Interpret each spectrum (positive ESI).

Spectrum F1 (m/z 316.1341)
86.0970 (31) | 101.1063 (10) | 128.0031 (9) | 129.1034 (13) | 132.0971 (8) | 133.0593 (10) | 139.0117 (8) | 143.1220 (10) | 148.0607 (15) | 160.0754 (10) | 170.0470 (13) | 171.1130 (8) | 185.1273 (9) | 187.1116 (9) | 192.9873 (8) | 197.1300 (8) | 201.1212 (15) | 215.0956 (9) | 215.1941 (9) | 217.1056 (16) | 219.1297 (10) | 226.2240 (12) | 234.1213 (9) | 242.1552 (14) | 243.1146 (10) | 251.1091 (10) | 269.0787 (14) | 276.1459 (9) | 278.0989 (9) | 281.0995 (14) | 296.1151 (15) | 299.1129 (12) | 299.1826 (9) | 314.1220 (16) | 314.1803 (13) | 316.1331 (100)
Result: Ion formula C12H23NNaO7+; adduct and structure open. This ion alone may not settle the call. Elutes at 0.8 min.

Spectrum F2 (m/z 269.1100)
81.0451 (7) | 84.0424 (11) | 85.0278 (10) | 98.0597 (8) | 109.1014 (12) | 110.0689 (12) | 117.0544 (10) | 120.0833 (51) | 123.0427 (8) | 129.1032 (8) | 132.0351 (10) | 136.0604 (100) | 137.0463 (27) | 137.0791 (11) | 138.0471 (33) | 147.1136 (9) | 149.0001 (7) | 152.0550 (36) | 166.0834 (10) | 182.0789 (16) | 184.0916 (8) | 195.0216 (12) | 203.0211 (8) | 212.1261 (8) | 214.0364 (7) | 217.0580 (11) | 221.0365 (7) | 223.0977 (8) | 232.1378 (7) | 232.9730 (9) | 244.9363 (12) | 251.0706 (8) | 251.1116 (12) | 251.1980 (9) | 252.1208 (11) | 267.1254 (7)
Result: Fragments with one fitting formula: 117.0544 C5H9O3+, 85.0278 C4H5O2+, 81.0451 C4H5N2+. Elutes at 1.0 min.

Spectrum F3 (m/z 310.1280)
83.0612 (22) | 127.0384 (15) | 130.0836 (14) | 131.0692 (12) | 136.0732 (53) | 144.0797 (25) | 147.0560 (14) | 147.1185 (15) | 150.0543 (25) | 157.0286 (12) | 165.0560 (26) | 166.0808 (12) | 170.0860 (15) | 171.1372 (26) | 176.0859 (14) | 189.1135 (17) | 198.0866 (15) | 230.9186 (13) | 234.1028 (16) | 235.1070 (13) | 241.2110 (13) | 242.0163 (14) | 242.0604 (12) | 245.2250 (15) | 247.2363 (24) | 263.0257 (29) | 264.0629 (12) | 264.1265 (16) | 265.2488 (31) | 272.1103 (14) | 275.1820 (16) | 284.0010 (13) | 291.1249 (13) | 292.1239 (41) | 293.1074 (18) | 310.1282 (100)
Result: Fragments with one fitting formula: 144.0797 C10H10N+, 83.0612 C4H7N2+. Elutes at 0.7 min.

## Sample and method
Source: Mus musculus
Mass spectrometer: maXis
Preparation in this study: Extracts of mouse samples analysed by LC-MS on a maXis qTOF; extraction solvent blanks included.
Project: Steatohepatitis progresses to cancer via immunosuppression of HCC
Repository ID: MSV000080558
